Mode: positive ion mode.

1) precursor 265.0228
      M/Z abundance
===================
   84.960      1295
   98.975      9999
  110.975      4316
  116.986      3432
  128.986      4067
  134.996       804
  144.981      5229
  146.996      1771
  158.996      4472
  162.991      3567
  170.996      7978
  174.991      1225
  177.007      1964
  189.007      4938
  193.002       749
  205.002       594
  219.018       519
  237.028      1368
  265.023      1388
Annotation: Likely calcium adduct ion: CaC7H13O8+. (p = 0.97). Retention 0.3 min.

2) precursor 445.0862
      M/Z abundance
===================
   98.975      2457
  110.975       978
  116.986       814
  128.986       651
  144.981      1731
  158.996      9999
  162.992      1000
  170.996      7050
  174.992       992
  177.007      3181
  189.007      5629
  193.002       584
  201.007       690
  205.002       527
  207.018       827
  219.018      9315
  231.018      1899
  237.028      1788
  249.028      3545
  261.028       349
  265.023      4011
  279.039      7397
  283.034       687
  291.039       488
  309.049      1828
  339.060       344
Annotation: Mass differences fit C6H12O6 to 265.023. Tentative formulas, best first: C11H27O14P2+ (97% of fragment height). Retention 0.3 min.

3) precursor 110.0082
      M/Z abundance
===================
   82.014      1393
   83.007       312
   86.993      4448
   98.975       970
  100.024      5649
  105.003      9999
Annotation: Likely magnesium adduct ion: MgC3H4NO2+. (p = 0.96). Retention 0.3 min.

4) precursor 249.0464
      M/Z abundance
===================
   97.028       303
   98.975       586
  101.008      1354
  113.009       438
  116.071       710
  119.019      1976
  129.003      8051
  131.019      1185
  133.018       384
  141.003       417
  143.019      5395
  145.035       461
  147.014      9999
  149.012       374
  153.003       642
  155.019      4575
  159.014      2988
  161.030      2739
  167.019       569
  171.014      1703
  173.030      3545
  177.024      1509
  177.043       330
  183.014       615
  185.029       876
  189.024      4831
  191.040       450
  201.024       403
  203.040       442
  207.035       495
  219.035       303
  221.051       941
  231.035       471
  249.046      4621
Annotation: Mass differences fit C2H4O2 to 189.024. Retention 0.4 min.

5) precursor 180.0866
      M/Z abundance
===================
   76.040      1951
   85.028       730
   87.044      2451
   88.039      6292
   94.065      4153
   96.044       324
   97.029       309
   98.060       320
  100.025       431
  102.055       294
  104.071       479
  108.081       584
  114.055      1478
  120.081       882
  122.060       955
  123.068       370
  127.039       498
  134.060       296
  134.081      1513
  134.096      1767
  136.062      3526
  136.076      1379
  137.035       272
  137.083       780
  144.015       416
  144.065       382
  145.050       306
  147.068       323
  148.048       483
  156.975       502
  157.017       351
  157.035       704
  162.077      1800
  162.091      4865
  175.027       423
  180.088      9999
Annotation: C6H14NO5+; most likely C6H13NO5 as [M+H]+. No structure assigned. Retention 0.4 min.

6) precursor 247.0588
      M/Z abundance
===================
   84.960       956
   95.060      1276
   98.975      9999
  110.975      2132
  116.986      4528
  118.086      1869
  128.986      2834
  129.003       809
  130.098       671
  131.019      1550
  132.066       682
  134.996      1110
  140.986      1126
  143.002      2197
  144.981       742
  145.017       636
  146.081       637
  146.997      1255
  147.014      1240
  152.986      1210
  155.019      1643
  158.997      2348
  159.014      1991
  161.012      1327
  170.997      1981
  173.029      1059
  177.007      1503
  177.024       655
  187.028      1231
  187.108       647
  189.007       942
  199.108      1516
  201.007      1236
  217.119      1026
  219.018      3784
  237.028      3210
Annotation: By mass alone: 132.066 C5H10NO3+, 130.098 C5H12N3O+, 118.086 C5H12NO2+, 95.060 C5H7N2+. Retention 0.4 min.

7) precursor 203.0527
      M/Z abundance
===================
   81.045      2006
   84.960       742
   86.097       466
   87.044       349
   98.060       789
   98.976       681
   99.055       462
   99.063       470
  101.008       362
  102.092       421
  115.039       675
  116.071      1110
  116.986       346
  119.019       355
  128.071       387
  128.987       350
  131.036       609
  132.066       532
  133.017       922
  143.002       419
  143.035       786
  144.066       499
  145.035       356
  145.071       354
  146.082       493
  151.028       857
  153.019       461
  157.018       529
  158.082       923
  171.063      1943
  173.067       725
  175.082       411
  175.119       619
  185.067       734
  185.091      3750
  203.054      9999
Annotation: By mass alone: 99.055 C4H7N2O+, 98.060 C5H8NO+, 87.044 C4H7O2+, 81.045 C4H5N2+. Retention 0.4 min.

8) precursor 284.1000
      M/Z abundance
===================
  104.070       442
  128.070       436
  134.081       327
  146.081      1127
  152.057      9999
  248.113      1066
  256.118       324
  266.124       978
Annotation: Tentatively Guanosine, Nc1nc2c(ncn2C2OC(CO)C(O)C2O)c(=O)[nH]1 or a related isomer (C10H13N5O5, [M+H]+). (p = 0.56). Retention 0.4 min.
Structure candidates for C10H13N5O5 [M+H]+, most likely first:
  Guanosine, Nc1nc2c(ncn2C2OC(CO)C(O)C2O)c(=O)[nH]1, p=36%
  not listed, p=64%
Peak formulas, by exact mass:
  152.057 C5H6N5O+
  146.081 C6H12NO3+
  128.070 C6H10NO2+
  104.070 C4H10NO2+

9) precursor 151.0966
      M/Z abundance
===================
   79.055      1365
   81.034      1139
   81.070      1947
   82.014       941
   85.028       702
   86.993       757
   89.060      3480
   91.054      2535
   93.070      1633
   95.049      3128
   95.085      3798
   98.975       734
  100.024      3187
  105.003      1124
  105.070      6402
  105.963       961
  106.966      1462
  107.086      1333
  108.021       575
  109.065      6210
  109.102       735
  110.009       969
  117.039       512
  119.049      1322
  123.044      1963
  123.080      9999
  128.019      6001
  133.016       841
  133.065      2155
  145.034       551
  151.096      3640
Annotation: Tentative composition C6H15O4+. Some main peaks are unassigned, so the spectrum may be mixed. Retention 0.4 min.

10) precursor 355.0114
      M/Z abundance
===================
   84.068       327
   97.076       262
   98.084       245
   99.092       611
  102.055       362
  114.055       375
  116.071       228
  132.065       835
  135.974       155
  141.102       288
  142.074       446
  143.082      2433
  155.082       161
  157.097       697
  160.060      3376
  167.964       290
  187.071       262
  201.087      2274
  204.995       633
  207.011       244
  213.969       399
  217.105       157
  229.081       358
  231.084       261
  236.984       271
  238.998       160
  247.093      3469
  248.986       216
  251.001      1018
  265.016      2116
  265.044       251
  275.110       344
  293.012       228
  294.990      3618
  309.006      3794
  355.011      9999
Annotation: Mass differences fit CH2O2 to 309.006, C2H4O2 to 294.990. By mass alone: 143.082 C6H11N2O2+, 141.102 C7H13N2O+, 132.065 C5H10NO3+, 116.071 C5H10NO2+, 114.055 C5H8NO2+, 102.055 C4H8NO2+, 99.092 C5H11N2+, 97.076 C5H9N2+. Retention 0.4 min.

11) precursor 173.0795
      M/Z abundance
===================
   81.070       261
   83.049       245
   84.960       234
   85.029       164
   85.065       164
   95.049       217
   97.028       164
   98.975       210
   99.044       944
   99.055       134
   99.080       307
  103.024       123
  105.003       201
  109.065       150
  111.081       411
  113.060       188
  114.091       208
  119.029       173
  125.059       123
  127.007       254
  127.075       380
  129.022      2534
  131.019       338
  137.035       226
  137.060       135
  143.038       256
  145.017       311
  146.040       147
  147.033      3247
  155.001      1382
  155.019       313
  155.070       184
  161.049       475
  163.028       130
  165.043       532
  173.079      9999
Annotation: Mass differences fit CH2O2 to 127.075. By mass alone: 155.070 C8H11O3+, 127.075 C7H11O2+, 113.060 C6H9O2+, 111.081 C7H11O+, 99.080 C6H11O+, 99.044 C5H7O2+, 97.028 C5H5O2+, 95.049 C6H7O+, 85.065 C5H9O+, 85.029 C4H5O2+, 83.049 C5H7O+, 81.070 C6H9+. Retention 0.4 min.

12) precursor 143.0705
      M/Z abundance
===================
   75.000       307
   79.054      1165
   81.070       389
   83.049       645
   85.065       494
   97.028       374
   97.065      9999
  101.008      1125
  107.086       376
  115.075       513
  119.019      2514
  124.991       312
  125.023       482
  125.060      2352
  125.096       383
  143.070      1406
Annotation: C7H11O3+; most likely C7H10O3 as [M+H]+. No structure assigned. (p = 0.71). Retention 0.4 min.
Peak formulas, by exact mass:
  143.070 C7H11O3+ precursor
  125.060 C7H9O2+ loss of H2O
  115.075 C6H11O2+ loss of CO
  97.065 C6H9O+ loss of CH2O2
  85.065 C5H9O+ loss of C2H2O2
  83.049 C5H7O+ loss of C2H4O2
  79.054 C6H7+ loss of CH2O2 + H2O

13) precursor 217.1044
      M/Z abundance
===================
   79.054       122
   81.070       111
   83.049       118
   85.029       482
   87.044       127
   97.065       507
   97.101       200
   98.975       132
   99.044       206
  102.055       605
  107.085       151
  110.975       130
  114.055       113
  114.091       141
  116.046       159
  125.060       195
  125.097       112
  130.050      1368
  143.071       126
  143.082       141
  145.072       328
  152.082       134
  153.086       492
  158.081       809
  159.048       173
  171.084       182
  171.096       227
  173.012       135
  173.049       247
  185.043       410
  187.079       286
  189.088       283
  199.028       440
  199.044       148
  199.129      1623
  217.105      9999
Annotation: Tentative composition C6H13N6O3+. This ion alone may not settle the call. Retention 0.5 min.

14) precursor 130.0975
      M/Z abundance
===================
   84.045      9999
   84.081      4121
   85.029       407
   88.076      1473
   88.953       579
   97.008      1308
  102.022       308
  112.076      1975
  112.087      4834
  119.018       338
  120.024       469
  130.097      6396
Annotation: C5H12N3O+; most likely C5H11N3O as [M+H]+. No structure assigned. (p = 0.76). Retention 0.5 min.
Peak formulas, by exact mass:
  130.097 C5H12N3O+ precursor
  112.087 C5H10N3+ loss of H2O
  88.076 C4H10NO+ loss of CH2N2
  84.045 C4H6NO+ loss of CH6N2

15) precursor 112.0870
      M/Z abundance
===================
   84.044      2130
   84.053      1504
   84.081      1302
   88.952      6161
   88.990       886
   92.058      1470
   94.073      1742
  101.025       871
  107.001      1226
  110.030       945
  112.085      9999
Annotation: By mass alone: 84.081 C5H10N+. Retention 0.5 min.

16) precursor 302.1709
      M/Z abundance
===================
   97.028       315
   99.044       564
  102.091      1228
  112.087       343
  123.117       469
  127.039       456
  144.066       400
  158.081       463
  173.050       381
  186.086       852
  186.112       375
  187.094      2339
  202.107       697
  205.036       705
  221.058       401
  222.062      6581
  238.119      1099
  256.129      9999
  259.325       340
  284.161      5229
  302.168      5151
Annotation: Mass differences fit H2O to 284.161, C2H6O to 256.129. By mass alone: 102.091 C5H12NO+, 99.044 C5H7O2+. Retention 0.6 min.

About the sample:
Organism listed for the study: Homo sapiens
Acquired on: Q Exactive
Run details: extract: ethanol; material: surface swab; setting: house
Project: Homechem LCMS data
